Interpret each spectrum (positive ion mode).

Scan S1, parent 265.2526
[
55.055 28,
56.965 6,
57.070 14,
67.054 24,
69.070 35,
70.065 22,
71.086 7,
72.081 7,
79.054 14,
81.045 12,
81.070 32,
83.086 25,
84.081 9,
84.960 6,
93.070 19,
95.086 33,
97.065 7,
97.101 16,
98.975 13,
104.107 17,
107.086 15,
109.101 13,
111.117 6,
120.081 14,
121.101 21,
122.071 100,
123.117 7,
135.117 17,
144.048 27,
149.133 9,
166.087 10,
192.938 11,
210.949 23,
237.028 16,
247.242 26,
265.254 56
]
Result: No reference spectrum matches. No confident formula. Precursor loses H2O to 247.242. Low-mass fragments fit 149.133 C11H17+, 135.117 C10H15+, 123.117 C9H15+, 121.101 C9H13+, 111.117 C8H15+, 109.101 C8H13+, 107.086 C8H11+, 97.101 C7H13+, 97.065 C6H9O+, 95.086 C7H11+, 93.070 C7H9+, 83.086 C6H11+, 81.070 C6H9+, 79.054 C6H7+, 71.086 C5H11+, 69.070 C5H9+, 67.054 C5H7+, 57.070 C4H9+, 55.055 C4H7+. Observed at 0.6 min.

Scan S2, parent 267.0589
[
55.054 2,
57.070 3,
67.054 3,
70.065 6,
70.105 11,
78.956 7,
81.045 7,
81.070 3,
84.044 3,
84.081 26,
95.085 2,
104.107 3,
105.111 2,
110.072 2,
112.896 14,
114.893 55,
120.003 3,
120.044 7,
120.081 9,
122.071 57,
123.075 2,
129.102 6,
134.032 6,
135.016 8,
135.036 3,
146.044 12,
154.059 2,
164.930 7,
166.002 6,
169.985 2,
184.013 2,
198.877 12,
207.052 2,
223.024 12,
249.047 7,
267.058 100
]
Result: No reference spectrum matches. No confident formula. Precursor loses H2O to 249.047, C5H8O4 to 135.016. Low-mass fragments fit 84.081 C5H10N+, 84.044 C4H6NO+, 81.045 C4H5N2+, 70.065 C4H8N+, 67.054 C5H7+. Observed at 0.3 min.

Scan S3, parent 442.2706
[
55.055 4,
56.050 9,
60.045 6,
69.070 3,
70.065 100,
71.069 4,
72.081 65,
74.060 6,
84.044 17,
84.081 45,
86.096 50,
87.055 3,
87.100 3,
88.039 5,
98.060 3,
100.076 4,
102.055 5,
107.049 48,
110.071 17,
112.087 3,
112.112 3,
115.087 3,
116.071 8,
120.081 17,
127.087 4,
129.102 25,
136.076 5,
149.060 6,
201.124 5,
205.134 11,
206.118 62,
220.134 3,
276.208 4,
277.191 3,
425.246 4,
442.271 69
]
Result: Ion C25H36N3O4+, likely [M+H]+ of C25H35N3O4; structure open. Observed at 2.4 min.
Fragment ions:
  m/z 442.271 C25H36N3O4+ precursor
  m/z 206.118 C12H16NO2+
  m/z 205.134 C12H17N2O+
  m/z 201.124 C9H17N2O3+
  m/z 149.060 C9H9O2+
  m/z 136.076 C8H10NO+
  m/z 129.102 C6H13N2O+
  m/z 120.081 C8H10N+
  m/z 116.071 C5H10NO2+
  m/z 110.071 C5H8N3+
  m/z 107.049 C7H7O+
  m/z 102.055 C4H8NO2+
  m/z 88.039 C3H6NO2+
  m/z 86.096 C5H12N+
  m/z 84.081 C5H10N+
  m/z 84.044 C4H6NO+
  m/z 74.060 C3H8NO+
  m/z 72.081 C4H10N+
  m/z 70.065 C4H8N+
  m/z 60.045 C2H6NO+
  m/z 56.050 C3H6N+
  m/z 55.055 C4H7+
Ranked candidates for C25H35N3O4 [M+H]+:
  NCCCCN(CCCNC(=O)CCc1ccc(O)cc1)C(=O)CCc1ccc(O)cc1 (in silico), p=0.09
  O=C(CCc1ccc(O)cc1)NCCCCNCCCNC(=O)CCc1ccc(O)cc1 (in silico), p=0.05
  something else, p=0.86

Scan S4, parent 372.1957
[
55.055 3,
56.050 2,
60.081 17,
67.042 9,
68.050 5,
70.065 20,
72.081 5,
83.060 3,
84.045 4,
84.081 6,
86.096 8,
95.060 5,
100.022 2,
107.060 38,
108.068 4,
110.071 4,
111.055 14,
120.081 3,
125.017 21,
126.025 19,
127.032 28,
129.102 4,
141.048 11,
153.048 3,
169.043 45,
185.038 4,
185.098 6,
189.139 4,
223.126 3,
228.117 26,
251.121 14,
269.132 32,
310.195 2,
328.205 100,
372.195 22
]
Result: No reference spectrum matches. Ranked ion formulas (unconfirmed): C17H30N3O4S+ (100% of fragment height). Precursor loses CO2 to 328.205. Low-mass fragments fit 111.055 C5H7N2O+, 107.060 C6H7N2+, 95.060 C5H7N2+, 86.096 C5H12N+, 84.081 C5H10N+, 70.065 C4H8N+, 68.050 C4H6N+, 60.081 C3H10N+. Observed at 2.4 min.

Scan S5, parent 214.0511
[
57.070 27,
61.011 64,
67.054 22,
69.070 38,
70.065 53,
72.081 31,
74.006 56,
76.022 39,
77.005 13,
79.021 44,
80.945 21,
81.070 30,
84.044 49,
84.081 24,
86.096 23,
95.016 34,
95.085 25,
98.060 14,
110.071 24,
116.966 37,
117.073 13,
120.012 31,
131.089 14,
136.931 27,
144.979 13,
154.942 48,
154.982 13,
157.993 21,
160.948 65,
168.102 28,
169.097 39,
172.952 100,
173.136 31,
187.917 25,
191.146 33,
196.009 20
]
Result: The ion is C7H13NNaO3S+. Likely class: Carboxylic acids and derivatives. This ion alone may not settle the call. Observed at 1.0 min.
Fragment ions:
  m/z 120.012 C3H6NO2S+ (loss of C4H7NaO)
  m/z 117.073 C6H13S+ (loss of CNNaO3)
  m/z 98.060 C5H8NO+ (loss of C2H5NaO2S)
  m/z 95.085 C7H11+ (loss of H2NNaO3S)
  m/z 95.016 C2H7O2S+ (loss of C5H6NNaO)
  m/z 86.096 C5H12N+ (loss of C2HNaO3S)
  m/z 84.081 C5H10N+ (loss of C2H3NaO3S)
  m/z 84.044 C4H6NO+ (loss of C3H7NaO2S)
  m/z 81.070 C6H9+ (loss of CH4NNaO3S)
  m/z 79.021 C2H7OS+ (loss of C5H6NNaO2)
  m/z 77.005 C2H5OS+ (loss of C5H8NNaO2)
  m/z 76.022 C2H6NS+ (loss of C5H7NaO3)
  m/z 74.006 C2H4NS+ (loss of C5H9NaO3)
  m/z 72.081 C4H10N+ (loss of C3H3NaO3S)
  m/z 70.065 C4H8N+ (loss of C3H5NaO3S)
  m/z 69.070 C5H9+ (loss of C2H4NNaO3S)
  m/z 67.054 C5H7+ (loss of C2H6NNaO3S)
  m/z 61.011 C2H5S+ (loss of C5H8NNaO3)
  m/z 57.070 C4H9+ (loss of C3H4NNaO3S)

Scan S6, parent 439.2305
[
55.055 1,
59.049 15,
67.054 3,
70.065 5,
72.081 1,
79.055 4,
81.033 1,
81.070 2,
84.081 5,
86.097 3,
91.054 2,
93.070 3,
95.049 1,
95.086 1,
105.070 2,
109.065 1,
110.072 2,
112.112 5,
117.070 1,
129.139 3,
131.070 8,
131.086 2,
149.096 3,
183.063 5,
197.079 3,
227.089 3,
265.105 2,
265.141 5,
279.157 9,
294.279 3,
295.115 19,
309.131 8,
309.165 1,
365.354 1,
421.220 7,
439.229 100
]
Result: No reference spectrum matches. Ranked ion formulas (unconfirmed): C19H31N6O6+ (96% of fragment height). Precursor loses H2O to 421.220. Low-mass fragments fit 149.096 C10H13O+, 131.086 C10H11+, 131.070 C6H11O3+, 129.139 C7H17N2+, 117.070 C9H9+, 112.112 C7H14N+, 110.072 C5H8N3+, 109.065 C7H9O+, 105.070 C8H9+, 95.086 C7H11+, 95.049 C6H7O+, 93.070 C7H9+, 91.054 C7H7+, 86.097 C5H12N+, 84.081 C5H10N+, 81.070 C6H9+, 81.033 C5H5O+, 79.055 C6H7+, 72.081 C4H10N+, 70.065 C4H8N+, 67.054 C5H7+, 59.049 C3H7O+, 55.055 C4H7+. Observed at 2.7 min.

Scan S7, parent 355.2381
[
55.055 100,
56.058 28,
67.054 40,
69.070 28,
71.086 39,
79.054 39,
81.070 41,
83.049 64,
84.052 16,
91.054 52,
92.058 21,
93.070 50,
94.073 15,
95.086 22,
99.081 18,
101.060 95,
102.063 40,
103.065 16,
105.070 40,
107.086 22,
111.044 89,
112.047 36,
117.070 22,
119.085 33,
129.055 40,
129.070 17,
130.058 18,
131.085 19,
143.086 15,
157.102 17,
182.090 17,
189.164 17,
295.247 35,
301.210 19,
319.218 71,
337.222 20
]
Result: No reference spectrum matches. Ranked ion formulas (unconfirmed): C22H31N2O2+ (78% of fragment height). Precursor loses 2 H2O to 319.218. Low-mass fragments fit 157.102 C12H13+, 143.086 C11H11+, 131.085 C10H11+, 129.070 C10H9+, 129.055 C6H9O3+, 119.085 C9H11+, 117.070 C9H9+, 111.044 C6H7O2+, 107.086 C8H11+, 105.070 C8H9+, 101.060 C5H9O2+, 99.081 C6H11O+, 95.086 C7H11+, 93.070 C7H9+, 91.054 C7H7+, 83.049 C5H7O+, 81.070 C6H9+, 79.054 C6H7+, 71.086 C5H11+, 69.070 C5H9+, 67.054 C5H7+, 55.055 C4H7+. Observed at 2.6 min.

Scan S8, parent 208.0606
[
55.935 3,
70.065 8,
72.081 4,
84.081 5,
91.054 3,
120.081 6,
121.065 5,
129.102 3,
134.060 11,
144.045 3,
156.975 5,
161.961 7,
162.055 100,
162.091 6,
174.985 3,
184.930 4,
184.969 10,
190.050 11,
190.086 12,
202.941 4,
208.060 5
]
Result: Ion C10H10NO4+, likely [M+H]+ of C10H9NO4; structure open. A better scan would help confirm this. Observed at 1.1 min.
Fragment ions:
  m/z 208.060 C10H10NO4+ precursor
  m/z 190.050 C10H8NO3+ (loss of H2O)
  m/z 162.055 C9H8NO2+ (loss of CH2O2)
  m/z 134.060 C8H8NO+ (loss of C2H2O3)
  m/z 121.065 C8H9O+ (loss of C2HNO3)
  m/z 120.081 C8H10N+ (loss of C2O4)

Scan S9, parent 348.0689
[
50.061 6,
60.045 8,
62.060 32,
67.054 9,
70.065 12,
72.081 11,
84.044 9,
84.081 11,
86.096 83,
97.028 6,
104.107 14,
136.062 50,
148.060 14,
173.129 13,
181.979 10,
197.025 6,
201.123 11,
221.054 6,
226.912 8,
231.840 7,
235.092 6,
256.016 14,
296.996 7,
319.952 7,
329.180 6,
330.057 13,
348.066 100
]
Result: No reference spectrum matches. No confident formula. Low-mass fragments fit 148.060 C5H10NO4+, 136.062 C5H6N5+, 104.107 C5H14NO+, 97.028 C5H5O2+, 86.096 C5H12N+, 84.081 C5H10N+, 84.044 C4H6NO+, 72.081 C4H10N+, 70.065 C4H8N+, 67.054 C5H7+, 62.060 C2H8NO+, 60.045 C2H6NO+. Observed at 0.8 min.

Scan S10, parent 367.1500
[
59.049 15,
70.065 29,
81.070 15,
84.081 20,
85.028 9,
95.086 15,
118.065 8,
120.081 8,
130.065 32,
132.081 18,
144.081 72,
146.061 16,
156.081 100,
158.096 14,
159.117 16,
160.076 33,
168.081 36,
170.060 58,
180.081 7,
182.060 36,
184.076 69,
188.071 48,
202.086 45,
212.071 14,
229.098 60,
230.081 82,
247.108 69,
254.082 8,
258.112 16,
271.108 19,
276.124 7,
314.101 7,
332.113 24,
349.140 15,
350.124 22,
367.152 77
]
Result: The ion at 184.076 would be the monomer if this is a proton-bound dimer. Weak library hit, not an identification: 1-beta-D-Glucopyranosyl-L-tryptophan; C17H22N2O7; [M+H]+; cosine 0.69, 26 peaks. Ranked ion formulas (unconfirmed): C17H23N2O7+ (100% of fragment height). The first would be C17H22N2O7 as [M+H]+. If C17H23N2O7+: peaks explained: 350.124 C17H20NO7+, 349.140 C17H21N2O6+, 332.113 C17H18NO6+, 276.124 C15H18NO4+, 271.108 C15H15N2O3+, 258.112 C15H16NO3+, 254.082 C15H12NO3+, 247.108 C13H15N2O3+, 230.081 C13H12NO3+, 229.098 C13H13N2O2+, 202.086 C12H12NO2+, 188.071 C11H10NO2+, 184.076 C12H10NO+, 182.060 C12H8NO+, 180.081 C13H10N+, 170.060 C11H8NO+, 168.081 C12H10N+, 160.076 C10H10NO+, 159.117 C12H15+, 158.096 C11H12N+, 156.081 C11H10N+, 146.061 C9H8NO+, 144.081 C10H10N+, 132.081 C9H10N+, 130.065 C9H8N+, 120.081 C8H10N+, 118.065 C8H8N+, 95.086 C7H11+, 85.028 C4H5O2+, 84.081 C5H10N+, 81.070 C6H9+, 70.065 C4H8N+, 59.049 C3H7O+. Precursor loses NH3 to 350.124, H2O to 349.140, H2O + NH3 to 332.113. Observed at 0.6 min.

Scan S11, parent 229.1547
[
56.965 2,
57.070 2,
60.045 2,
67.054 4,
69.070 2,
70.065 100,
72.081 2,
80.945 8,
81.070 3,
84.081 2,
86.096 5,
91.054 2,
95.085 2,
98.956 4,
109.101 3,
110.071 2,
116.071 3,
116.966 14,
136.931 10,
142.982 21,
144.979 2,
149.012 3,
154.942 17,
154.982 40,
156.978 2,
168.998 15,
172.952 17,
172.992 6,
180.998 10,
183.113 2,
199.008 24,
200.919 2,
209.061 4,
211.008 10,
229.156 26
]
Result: Ion C11H21N2O3+, likely [M+H]+ of C11H20N2O3; structure open. Observed at 1.2 min.

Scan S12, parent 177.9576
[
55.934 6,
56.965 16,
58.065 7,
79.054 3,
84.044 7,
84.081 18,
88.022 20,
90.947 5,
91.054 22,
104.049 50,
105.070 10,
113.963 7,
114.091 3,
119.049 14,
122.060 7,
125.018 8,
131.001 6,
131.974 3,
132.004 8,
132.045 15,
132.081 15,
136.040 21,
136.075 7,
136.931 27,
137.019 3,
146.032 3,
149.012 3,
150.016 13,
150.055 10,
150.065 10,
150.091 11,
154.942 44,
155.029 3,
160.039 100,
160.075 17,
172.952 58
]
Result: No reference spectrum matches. No confident formula. Observed at 0.8 min.

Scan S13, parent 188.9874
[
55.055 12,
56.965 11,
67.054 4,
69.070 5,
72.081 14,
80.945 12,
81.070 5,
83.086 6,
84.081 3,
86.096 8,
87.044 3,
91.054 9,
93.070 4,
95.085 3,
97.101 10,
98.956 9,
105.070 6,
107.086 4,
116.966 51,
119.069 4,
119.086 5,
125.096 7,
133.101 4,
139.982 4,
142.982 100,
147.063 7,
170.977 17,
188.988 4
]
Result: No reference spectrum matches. No confident formula. Precursor loses H2O to 170.977, CH2O2 to 142.982. Observed at 2.1 min.

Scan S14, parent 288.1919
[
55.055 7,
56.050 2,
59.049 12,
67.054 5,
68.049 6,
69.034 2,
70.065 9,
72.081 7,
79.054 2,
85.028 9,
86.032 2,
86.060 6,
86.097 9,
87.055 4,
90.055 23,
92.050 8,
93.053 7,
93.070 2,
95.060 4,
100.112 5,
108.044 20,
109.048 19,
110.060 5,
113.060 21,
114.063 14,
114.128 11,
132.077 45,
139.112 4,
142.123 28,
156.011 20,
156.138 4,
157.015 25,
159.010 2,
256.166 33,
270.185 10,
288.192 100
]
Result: Ion C13H26N3O4+, likely [M+H]+ of C13H25N3O4; structure open. A better scan would help confirm this. Observed at 2.5 min.
Fragment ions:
  m/z 288.192 C13H26N3O4+ precursor
  m/z 256.166 C12H22N3O3+ (loss of CH4O)
  m/z 156.138 C9H18NO+ (loss of C4H8N2O3)
  m/z 142.123 C8H16NO+ (loss of C5H10N2O3)
  m/z 139.112 C9H15O+ (loss of C4H11N3O3)
  m/z 132.077 C4H10N3O2+ (loss of C9H16O2)
  m/z 114.128 C7H16N+ (loss of C6H10N2O4)
  m/z 113.060 C6H9O2+ (loss of C7H17N3O2)
  m/z 110.060 C6H8NO+ (loss of C7H18N2O3)
  m/z 108.044 C6H6NO+ (loss of C7H20N2O3)
  m/z 100.112 C6H14N+ (loss of C7H12N2O4)
  m/z 95.060 C5H7N2+ (loss of C8H19NO4)
  m/z 93.070 C7H9+ (loss of C6H17N3O4)
  m/z 92.050 C6H6N+ (loss of C7H20N2O4)
  m/z 90.055 C3H8NO2+ (loss of C10H18N2O2)
  m/z 87.055 C3H7N2O+
  m/z 86.097 C5H12N+
  m/z 86.060 C4H8NO+
  m/z 85.028 C4H5O2+
  m/z 79.054 C6H7+
  m/z 72.081 C4H10N+
  m/z 70.065 C4H8N+
  m/z 69.034 C4H5O+
  m/z 68.049 C4H6N+
  m/z 67.054 C5H7+
  m/z 59.049 C3H7O+
  m/z 56.050 C3H6N+
  m/z 55.055 C4H7+
Ranked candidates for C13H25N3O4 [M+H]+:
  Val-Gly-Ile, CCC(C)C(NC(=O)CNC(=O)C(N)C(C)C)C(=O)O, p=0.29
  Val-Gly-Leu, CC(C)CC(NC(=O)CNC(=O)C(N)C(C)C)C(=O)O, p=0.07
  something else, p=0.64

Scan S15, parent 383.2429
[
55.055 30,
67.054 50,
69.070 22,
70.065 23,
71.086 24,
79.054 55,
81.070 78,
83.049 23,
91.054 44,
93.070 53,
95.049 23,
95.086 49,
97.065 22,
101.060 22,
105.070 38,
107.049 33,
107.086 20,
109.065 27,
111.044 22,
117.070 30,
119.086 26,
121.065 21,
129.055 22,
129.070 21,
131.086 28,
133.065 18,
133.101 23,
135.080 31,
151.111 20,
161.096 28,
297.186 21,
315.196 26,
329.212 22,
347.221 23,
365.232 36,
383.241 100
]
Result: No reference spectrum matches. No confident formula. Precursor loses H2O to 365.232, 3 H2O to 329.212. Low-mass fragments fit 151.111 C10H15O+, 135.080 C9H11O+, 133.101 C10H13+, 131.086 C10H11+, 129.070 C10H9+, 129.055 C6H9O3+, 121.065 C8H9O+, 119.086 C9H11+, 117.070 C9H9+, 111.044 C6H7O2+, 109.065 C7H9O+, 107.086 C8H11+, 107.049 C7H7O+, 105.070 C8H9+, 101.060 C5H9O2+, 97.065 C6H9O+, 95.086 C7H11+, 95.049 C6H7O+, 93.070 C7H9+, 91.054 C7H7+, 83.049 C5H7O+, 81.070 C6H9+, 79.054 C6H7+, 71.086 C5H11+, 70.065 C4H8N+, 69.070 C5H9+, 67.054 C5H7+, 55.055 C4H7+. Observed at 2.6 min.

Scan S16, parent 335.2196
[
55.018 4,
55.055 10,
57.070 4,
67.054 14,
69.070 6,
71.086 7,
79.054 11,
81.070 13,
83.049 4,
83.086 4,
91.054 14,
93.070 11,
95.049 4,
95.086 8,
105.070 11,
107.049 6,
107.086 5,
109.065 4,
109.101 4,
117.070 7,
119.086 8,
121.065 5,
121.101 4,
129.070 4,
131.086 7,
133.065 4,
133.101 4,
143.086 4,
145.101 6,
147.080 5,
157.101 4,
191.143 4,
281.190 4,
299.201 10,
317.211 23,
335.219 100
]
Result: Ion formula probably C18H32NaO4+. This ion alone may not settle the call. Observed at 2.9 min.
Fragment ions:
  m/z 335.219 C18H32NaO4+ precursor
  m/z 191.143 C13H19O+ (loss of C5H13NaO3)
  m/z 157.101 C12H13+ (loss of C6H19NaO4)
  m/z 147.080 C10H11O+ (loss of C8H21NaO3)
  m/z 145.101 C11H13+ (loss of C7H19NaO4)
  m/z 143.086 C11H11+ (loss of C7H21NaO4)
  m/z 133.101 C10H13+
  m/z 133.065 C9H9O+
  m/z 131.086 C10H11+
  m/z 129.070 C10H9+
  m/z 121.101 C9H13+
  m/z 121.065 C8H9O+
  m/z 119.086 C9H11+
  m/z 117.070 C9H9+
  m/z 109.101 C8H13+
  m/z 109.065 C7H9O+
  m/z 107.086 C8H11+
  m/z 107.049 C7H7O+
  m/z 105.070 C8H9+
  m/z 95.086 C7H11+
  m/z 95.049 C6H7O+
  m/z 93.070 C7H9+
  m/z 91.054 C7H7+
  m/z 83.086 C6H11+
  m/z 83.049 C5H7O+
  m/z 81.070 C6H9+
  m/z 79.054 C6H7+
  m/z 71.086 C5H11+
  m/z 69.070 C5H9+
  m/z 67.054 C5H7+
  m/z 57.070 C4H9+
  m/z 55.055 C4H7+
  m/z 55.018 C3H3O+

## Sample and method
Species: Mus musculus
MS platform: Q Exactive
Preparation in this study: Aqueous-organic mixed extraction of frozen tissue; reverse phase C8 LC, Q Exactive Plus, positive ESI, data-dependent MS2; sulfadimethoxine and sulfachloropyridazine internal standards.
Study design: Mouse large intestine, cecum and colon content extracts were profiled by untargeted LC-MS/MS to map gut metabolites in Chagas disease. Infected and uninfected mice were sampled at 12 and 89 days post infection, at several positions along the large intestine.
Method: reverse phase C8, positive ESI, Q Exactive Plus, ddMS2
Setting: 5 cm from anus
Material: large intestine tissue
Health: healthy
Treatment: uninfected control
Time: 89 days post infection
Data set: Mice GIMap Large-Intestine Positive
